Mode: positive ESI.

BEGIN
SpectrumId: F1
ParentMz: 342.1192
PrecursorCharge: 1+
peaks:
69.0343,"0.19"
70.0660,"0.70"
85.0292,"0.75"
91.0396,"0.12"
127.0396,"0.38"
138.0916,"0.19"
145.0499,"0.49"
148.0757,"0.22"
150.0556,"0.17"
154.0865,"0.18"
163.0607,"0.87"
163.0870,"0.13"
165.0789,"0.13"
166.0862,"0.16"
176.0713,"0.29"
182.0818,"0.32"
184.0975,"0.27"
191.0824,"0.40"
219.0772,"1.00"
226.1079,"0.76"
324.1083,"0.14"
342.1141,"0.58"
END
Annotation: Losses from the precursor: C6H8O6 to 166.0862. Fragments with one fitting formula: 163.0607 C6H11O5+, 127.0396 C6H7O3+, 91.0396 C3H7O3+, 85.0292 C4H5O2+, 69.0343 C4H5O+. No formula scored well. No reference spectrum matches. RT 2.7 min.

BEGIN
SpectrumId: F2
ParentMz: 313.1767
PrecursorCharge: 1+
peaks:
70.0661,"0.67" C4H8N+
72.0816,"0.25" C4H10N+
84.0814,"0.25" C5H10N+
107.0499,"0.59" C7H7O+
110.0719,"0.23"
135.0558,"0.41" C7H7N2O+
137.0602,"1.00" C8H9O2+
142.1228,"0.43" C8H16NO+
152.0715,"0.41" C8H10NO2+
163.0506,"0.45" C8H7N2O2+
181.0614,"0.70" C8H9N2O3+
192.1030,"0.23" C11H14NO2+
208.0974,"0.38" C11H14NO3+
208.1183,"0.23" C8H18NO5+
209.0271,"0.64"
236.0921,"0.36" C12H14NO4+ (loss of C3H11NO)
253.1199,"0.25" C12H17N2O4+ (loss of C3H8O)
260.0918,"0.30"
278.1029,"0.34"
295.1668,"0.33" C15H23N2O4+ (loss of H2O)
296.1134,"0.37"
313.1765,"0.80" C15H25N2O5+ precursor
END
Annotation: Tentative composition C15H25N2O5+. Another ion of the same compound would help confirm this. Estimated probability 0.82. RT 2.7 min.

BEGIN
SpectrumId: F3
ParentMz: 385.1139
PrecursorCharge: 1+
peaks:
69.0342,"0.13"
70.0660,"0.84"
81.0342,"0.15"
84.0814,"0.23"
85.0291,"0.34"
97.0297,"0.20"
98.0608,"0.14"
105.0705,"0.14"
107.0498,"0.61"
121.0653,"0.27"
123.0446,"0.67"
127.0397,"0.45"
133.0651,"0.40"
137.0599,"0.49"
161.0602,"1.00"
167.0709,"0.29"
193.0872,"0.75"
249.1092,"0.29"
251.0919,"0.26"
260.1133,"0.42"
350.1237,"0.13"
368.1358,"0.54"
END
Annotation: Fragments with one fitting formula: 133.0651 C9H9O+, 127.0397 C6H7O3+, 123.0446 C7H7O2+, 121.0653 C8H9O+, 107.0498 C7H7O+, 105.0705 C8H9+, 98.0608 C5H8NO+, 85.0291 C4H5O2+, 84.0814 C5H10N+, 81.0342 C5H5O+, 69.0342 C4H5O+. No formula scored well. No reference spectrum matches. RT 2.8 min.

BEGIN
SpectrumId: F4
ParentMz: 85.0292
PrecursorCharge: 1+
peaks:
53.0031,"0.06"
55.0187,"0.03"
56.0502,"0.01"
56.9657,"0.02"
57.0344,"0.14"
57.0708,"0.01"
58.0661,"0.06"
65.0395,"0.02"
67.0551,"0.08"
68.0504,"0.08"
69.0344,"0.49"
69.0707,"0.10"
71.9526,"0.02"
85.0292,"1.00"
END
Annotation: Tentative composition C4H5O2+. RT 2.8 min.

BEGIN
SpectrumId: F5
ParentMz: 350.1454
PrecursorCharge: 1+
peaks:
85.0291,"0.13" C4H5O2+
97.0290,"0.04"
107.0498,"0.23" C7H7O+
111.0448,"0.17" C6H7O2+
112.0512,"0.28"
139.0394,"0.72" C7H7O3+
140.0431,"0.05"
171.0657,"1.00" C8H11O4+
172.0690,"0.11"
180.0868,"0.04"
218.0932,"0.21"
END
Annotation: [M+NH4]+ of C14H20O9; a weak lead is COc1ccc(O)c(OC2OC(CO)C(O)C(O)C2O)c1OC or something close to it. Likely class: Organooxygen compounds. Estimated probability 0.50. RT 2.8 min.
Candidates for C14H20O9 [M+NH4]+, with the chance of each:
0.23 Koaburaside, COc1cc(OC2OC(CO)C(O)C(O)C2O)cc(OC)c1O
0.10 Leonuriside A, COc1cc(O)cc(OC)c1OC1OC(CO)C(O)C(O)C1O
0.05 COc1ccc(O)c(OC2OC(CO)C(O)C(O)C2O)c1OC
0.62 none of these

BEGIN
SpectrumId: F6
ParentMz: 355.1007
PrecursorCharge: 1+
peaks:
84.0815,"0.01"
177.0163,"0.01" C7H6NaO4+
185.0430,"0.02" C6H10NaO5+
192.0398,"0.15" C8H9NaO4+•
193.0470,"0.05"
194.0507,"0.01"
324.0820,"0.01"
355.1010,"1.00" C14H20NaO9+ precursor
END
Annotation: [M+Na]+ of C14H20O9; a weak lead is Leonuriside A, COc1cc(O)cc(OC)c1OC1OC(CO)C(O)C(O)C1O or something close to it. Likely class: Organooxygen compounds. Estimated probability 0.52. RT 2.8 min.
Candidates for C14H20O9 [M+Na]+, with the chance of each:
0.32 Leonuriside A, COc1cc(O)cc(OC)c1OC1OC(CO)C(O)C(O)C1O
0.16 Koaburaside, COc1cc(OC2OC(CO)C(O)C(O)C2O)cc(OC)c1O
0.52 none of these

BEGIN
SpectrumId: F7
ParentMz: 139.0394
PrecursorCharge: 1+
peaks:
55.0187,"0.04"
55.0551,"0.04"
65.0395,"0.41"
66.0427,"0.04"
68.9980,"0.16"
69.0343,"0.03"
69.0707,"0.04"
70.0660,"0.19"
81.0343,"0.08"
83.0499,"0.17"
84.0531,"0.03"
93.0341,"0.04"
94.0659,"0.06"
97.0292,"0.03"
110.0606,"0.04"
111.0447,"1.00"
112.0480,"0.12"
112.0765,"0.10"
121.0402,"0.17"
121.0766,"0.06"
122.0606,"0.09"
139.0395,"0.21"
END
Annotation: Losses from the precursor: CO to 111.0447, C2H2O3 to 65.0395. Fragments with one fitting formula: 111.0447 C6H7O2+, 83.0499 C5H7O+, 81.0343 C5H5O+. No formula scored well. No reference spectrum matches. RT 2.8 min.

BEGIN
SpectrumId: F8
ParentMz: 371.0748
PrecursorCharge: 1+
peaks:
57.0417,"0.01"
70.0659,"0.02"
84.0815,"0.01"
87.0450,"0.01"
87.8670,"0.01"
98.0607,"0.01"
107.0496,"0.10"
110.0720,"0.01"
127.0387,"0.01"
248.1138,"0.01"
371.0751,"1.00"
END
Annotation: Fragments with one fitting formula: 110.0720 C5H8N3+, 107.0496 C7H7O+, 98.0607 C5H8NO+, 87.0450 C4H7O2+, 84.0815 C5H10N+, 70.0659 C4H8N+. No formula scored well. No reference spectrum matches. RT 2.8 min.

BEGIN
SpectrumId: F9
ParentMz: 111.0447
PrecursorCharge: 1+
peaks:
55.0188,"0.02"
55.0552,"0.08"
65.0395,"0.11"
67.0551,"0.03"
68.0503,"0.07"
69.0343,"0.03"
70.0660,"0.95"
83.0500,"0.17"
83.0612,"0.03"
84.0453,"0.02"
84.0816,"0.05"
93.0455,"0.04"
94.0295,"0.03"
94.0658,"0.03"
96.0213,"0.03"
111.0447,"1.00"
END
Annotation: Losses from the precursor: CO to 83.0500, CH2O2 to 65.0395. Fragments with one fitting formula: 83.0500 C5H7O+. No formula scored well. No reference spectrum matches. RT 2.8 min.

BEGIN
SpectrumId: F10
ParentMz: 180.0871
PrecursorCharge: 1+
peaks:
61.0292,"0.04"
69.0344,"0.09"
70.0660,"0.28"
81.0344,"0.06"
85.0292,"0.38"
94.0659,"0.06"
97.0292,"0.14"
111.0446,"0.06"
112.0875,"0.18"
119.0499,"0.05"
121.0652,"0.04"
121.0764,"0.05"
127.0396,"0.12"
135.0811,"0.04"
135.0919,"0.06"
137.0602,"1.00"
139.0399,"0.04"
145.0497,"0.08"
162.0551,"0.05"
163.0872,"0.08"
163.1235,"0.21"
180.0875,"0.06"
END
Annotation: Tentative composition C6H14NO5+. Some main peaks are unassigned, so the spectrum may be mixed. RT 2.8 min.

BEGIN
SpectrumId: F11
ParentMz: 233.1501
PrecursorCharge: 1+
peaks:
56.0504,"0.08" C3H6N+
58.0661,"0.04" C3H8N+
69.0456,"0.08" C3H5N2+
74.0609,"1.00" C3H8NO+
75.0643,"0.05"
81.0343,"0.09" C5H5O+
86.0972,"0.29" C5H12N+
107.0498,"0.07" C7H7O+
113.0352,"0.38" C4H5N2O2+
122.0606,"0.06" C7H8NO+
132.1025,"0.25" C6H14NO2+
150.0553,"0.05"
160.0757,"0.04"
165.0190,"0.14"
187.0873,"0.23"
187.1447,"0.20" C9H19N2O2+ (loss of CH2O2)
188.0719,"0.06"
188.0916,"0.08"
215.0824,"0.09"
216.0670,"0.05"
216.1605,"0.07"
233.1512,"0.13" C10H21N2O4+ precursor
END
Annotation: Likely formula C10H20N2O4 ([M+H]+, ion C10H21N2O4+). Estimated probability 0.87. RT 2.8 min.

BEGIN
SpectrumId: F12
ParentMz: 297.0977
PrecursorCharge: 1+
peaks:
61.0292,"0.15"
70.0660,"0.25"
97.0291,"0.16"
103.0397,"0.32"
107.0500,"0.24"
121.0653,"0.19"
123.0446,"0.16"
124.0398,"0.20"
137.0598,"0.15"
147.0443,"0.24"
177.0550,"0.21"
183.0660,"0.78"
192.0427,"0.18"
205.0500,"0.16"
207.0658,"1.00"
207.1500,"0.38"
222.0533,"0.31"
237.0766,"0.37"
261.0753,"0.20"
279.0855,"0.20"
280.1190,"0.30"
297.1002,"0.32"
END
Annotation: Losses from the precursor: C2H4O2 to 237.0766, C6H8O6 to 121.0653. Fragments with one fitting formula: 124.0398 C6H6NO2+, 123.0446 C7H7O2+, 121.0653 C8H9O+, 107.0500 C7H7O+, 103.0397 C4H7O3+, 97.0291 C5H5O2+, 70.0660 C4H8N+, 61.0292 C2H5O2+. No formula scored well. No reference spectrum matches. RT 2.8 min.

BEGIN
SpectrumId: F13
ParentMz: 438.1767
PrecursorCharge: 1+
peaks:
70.0659,"0.03"
84.0816,"0.03"
107.0498,"1.00" C7H7O+
108.0532,"0.09"
134.0606,"0.11" C8H8NO+
152.0711,"0.77" C8H10NO2+
153.0746,"0.06"
170.0817,"0.70" C8H12NO3+
171.0855,"0.06"
276.1247,"0.03"
332.1348,"0.38"
333.1359,"0.05"
438.1771,"0.53" C21H28NO9+ precursor
END
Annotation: Tentative composition C21H28NO9+. Estimated probability 0.64. RT 2.8 min.

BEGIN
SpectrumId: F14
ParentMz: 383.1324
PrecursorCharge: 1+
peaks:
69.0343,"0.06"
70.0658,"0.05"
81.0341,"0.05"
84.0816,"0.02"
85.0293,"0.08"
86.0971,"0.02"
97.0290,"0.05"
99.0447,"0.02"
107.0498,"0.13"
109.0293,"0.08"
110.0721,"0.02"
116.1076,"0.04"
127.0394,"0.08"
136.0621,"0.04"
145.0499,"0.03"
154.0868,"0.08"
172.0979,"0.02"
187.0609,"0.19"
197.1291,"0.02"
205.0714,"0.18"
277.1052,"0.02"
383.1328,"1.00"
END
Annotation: Fragments with one fitting formula: 172.0979 C8H14NO3+, 154.0868 C8H12NO2+, 136.0621 C5H6N5+, 127.0394 C6H7O3+, 116.1076 C6H14NO+, 110.0721 C5H8N3+, 109.0293 C6H5O2+, 107.0498 C7H7O+, 99.0447 C5H7O2+, 97.0290 C5H5O2+, 86.0971 C5H12N+, 85.0293 C4H5O2+, 84.0816 C5H10N+, 81.0341 C5H5O+, 70.0658 C4H8N+, 69.0343 C4H5O+. No formula scored well. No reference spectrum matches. RT 2.8 min.

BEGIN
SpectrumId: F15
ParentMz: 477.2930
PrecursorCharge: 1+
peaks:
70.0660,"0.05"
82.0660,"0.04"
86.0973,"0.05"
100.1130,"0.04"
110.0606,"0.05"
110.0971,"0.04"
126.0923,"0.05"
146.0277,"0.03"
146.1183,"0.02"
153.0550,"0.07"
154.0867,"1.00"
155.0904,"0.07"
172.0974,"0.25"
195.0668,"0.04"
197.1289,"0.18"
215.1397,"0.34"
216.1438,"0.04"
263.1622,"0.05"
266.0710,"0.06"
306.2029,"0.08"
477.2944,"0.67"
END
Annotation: Fragments with one fitting formula: 172.0974 C8H14NO3+, 154.0867 C8H12NO2+, 110.0606 C6H8NO+. No formula scored well. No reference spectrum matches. RT 2.8 min.

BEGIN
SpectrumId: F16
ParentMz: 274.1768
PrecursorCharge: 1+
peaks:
69.0706,"0.11" C5H9+
70.0658,"0.12" C4H8N+
72.0816,"0.05" C4H10N+
81.0342,"0.03"
84.0815,"0.08" C5H10N+
86.0608,"0.03"
86.0973,"1.00" C5H12N+
87.1005,"0.05"
100.0762,"0.04" C5H10NO+
107.0497,"0.05" C7H7O+
108.0530,"0.04"
112.0513,"0.04"
113.0605,"0.04"
130.0867,"0.04"
133.0655,"0.09" C9H9O+
157.1334,"0.30"
161.0928,"0.15" C6H13N2O3+
172.0969,"0.05" C8H14NO3+
180.0772,"0.03"
185.1290,"0.32" C9H17N2O2+ (loss of C3H7NO2)
198.0879,"0.05"
256.1194,"0.07"
END
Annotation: Likely formula C12H23N3O4 ([M+H]+, ion C12H24N3O4+). Estimated probability 0.84. RT 2.8 min.
Candidates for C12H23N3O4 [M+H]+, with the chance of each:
0.29 Ile-Ala-Ala, CCC(C)C(N)C(=O)NC(C)C(=O)NC(C)C(=O)O
0.16 Leu-Ala-Ala, CC(C)CC(N)C(=O)NC(C)C(=O)NC(C)C(=O)O
0.05 Ala-Leu-Ala, CC(C)CC(NC(=O)C(C)N)C(=O)NC(C)C(=O)O
0.04 Ala-Ile-Ala, CCC(C)C(NC(=O)C(C)N)C(=O)NC(C)C(=O)O
0.46 none of these

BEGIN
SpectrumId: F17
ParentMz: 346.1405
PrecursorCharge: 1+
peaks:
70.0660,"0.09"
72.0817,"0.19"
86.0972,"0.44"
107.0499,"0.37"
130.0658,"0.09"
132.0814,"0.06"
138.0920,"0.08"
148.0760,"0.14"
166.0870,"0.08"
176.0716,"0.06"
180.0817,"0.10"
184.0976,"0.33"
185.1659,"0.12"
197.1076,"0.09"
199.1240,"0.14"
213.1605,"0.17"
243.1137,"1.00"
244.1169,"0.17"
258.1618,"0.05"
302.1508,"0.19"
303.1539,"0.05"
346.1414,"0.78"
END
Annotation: Losses from the precursor: CO2 to 302.1508. Tentative formulas, best first: C17H20N3O5+ 0.59. If right, neutral C17H19N3O5, [M+H]+. Under C17H20N3O5+: peaks explained: 302.1508 C16H20N3O3+, 258.1618 C15H20N3O+, 243.1137 C14H15N2O2+, 199.1240 C13H15N2+, 197.1076 C13H13N2+, 184.0976 C9H14NO3+, 180.0817 C13H10N+, 176.0716 C10H10NO2+, 166.0870 C9H12NO2+, 148.0760 C9H10NO+, 138.0920 C8H12NO+, 132.0814 C9H10N+, 130.0658 C9H8N+, 107.0499 C7H7O+, 86.0972 C5H12N+, 72.0817 C4H10N+, 70.0660 C4H8N+. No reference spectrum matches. RT 2.8 min.

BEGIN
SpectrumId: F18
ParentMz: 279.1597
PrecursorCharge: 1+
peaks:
57.0709,"0.15" C4H9+
70.0660,"0.05"
72.0815,"0.03"
81.0341,"0.02"
84.0813,"0.03"
87.0448,"0.02"
107.0497,"0.07" C7H7O+
116.0710,"0.03"
120.0812,"0.07"
121.0290,"0.02"
149.0239,"1.00" C8H5O3+
150.0272,"0.12"
167.0340,"0.05" C8H7O4+
168.0424,"0.03"
173.0924,"0.04"
234.1142,"0.03"
262.1079,"0.03"
END
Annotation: Likely formula C16H22O4 ([M+H]+, ion C16H23O4+). Estimated probability 0.95. RT 2.8 min.
Candidates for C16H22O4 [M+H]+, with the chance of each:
0.30 Dibutyl phthalate, CCCCOC(=O)c1ccccc1C(=O)OCCCC
0.09 Diisobutyl phthalate, CC(C)COC(=O)c1ccccc1C(=O)OCC(C)C
0.61 none of these

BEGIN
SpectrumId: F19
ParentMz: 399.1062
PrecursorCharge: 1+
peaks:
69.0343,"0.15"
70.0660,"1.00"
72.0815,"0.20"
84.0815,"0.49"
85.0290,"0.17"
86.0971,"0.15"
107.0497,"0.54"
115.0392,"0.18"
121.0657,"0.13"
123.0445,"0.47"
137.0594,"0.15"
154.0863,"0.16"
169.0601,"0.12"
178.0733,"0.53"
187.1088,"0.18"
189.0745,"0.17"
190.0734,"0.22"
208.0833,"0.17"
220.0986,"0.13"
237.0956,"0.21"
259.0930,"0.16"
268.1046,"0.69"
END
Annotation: Fragments with one fitting formula: 123.0445 C7H7O2+, 121.0657 C8H9O+, 115.0392 C5H7O3+, 107.0497 C7H7O+, 86.0971 C5H12N+, 85.0290 C4H5O2+, 84.0815 C5H10N+, 72.0815 C4H10N+, 70.0660 C4H8N+, 69.0343 C4H5O+. No formula scored well. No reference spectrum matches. RT 2.8 min.

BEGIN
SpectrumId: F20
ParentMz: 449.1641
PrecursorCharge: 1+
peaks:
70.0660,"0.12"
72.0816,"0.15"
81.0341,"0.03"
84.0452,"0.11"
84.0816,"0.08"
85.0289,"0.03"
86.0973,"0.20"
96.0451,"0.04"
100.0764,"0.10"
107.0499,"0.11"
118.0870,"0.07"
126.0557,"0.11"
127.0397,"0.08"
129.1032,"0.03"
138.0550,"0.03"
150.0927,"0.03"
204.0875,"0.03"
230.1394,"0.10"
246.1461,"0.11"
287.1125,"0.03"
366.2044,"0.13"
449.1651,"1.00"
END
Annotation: Losses from the precursor: C6H10O5 to 287.1125. Fragments with one fitting formula: 129.1032 C6H13N2O+, 127.0397 C6H7O3+, 126.0557 C6H8NO2+, 118.0870 C5H12NO2+, 107.0499 C7H7O+, 100.0764 C5H10NO+, 96.0451 C5H6NO+, 86.0973 C5H12N+, 85.0289 C4H5O2+, 84.0816 C5H10N+, 84.0452 C4H6NO+, 81.0341 C5H5O+, 72.0816 C4H10N+, 70.0660 C4H8N+. No formula scored well. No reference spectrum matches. RT 2.8 min.

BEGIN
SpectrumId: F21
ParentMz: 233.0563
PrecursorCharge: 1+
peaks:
56.0505,"0.07"
69.0456,"0.16" C3H5N2+
74.0609,"0.74"
81.0343,"0.11" C5H5O+
86.0973,"0.27"
107.0499,"0.14" C7H7O+
113.0352,"0.91" C4H5N2O2+
114.0390,"0.05"
122.0610,"0.05"
128.0459,"0.07"
132.1025,"0.19"
137.0238,"0.09" C7H5O3+ (loss of C4H4N2O)
137.0602,"0.05" C8H9O2+ (loss of C3N2O2)
165.0188,"0.36" C8H5O4+ (loss of C3H4N2)
187.0878,"0.10"
187.1447,"0.14"
188.0718,"0.06"
189.0665,"0.13" C10H9N2O2+ (loss of CO2)
215.0827,"0.10"
215.1400,"0.05"
216.1603,"0.05"
233.0566,"1.00" C11H9N2O4+ precursor
END
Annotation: Tentative composition C11H9N2O4+. Estimated probability 0.82. RT 2.8 min.

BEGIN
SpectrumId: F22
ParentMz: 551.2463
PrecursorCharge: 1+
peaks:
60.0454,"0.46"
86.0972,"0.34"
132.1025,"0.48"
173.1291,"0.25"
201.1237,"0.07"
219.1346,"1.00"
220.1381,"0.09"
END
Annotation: Fragments with one fitting formula: 173.1291 C8H17N2O2+, 132.1025 C6H14NO2+, 86.0972 C5H12N+. No formula scored well. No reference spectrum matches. RT 2.8 min.

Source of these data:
Species: Cyrtopodium glutiniferum
MS platform: Q Exactive Plus
Preparation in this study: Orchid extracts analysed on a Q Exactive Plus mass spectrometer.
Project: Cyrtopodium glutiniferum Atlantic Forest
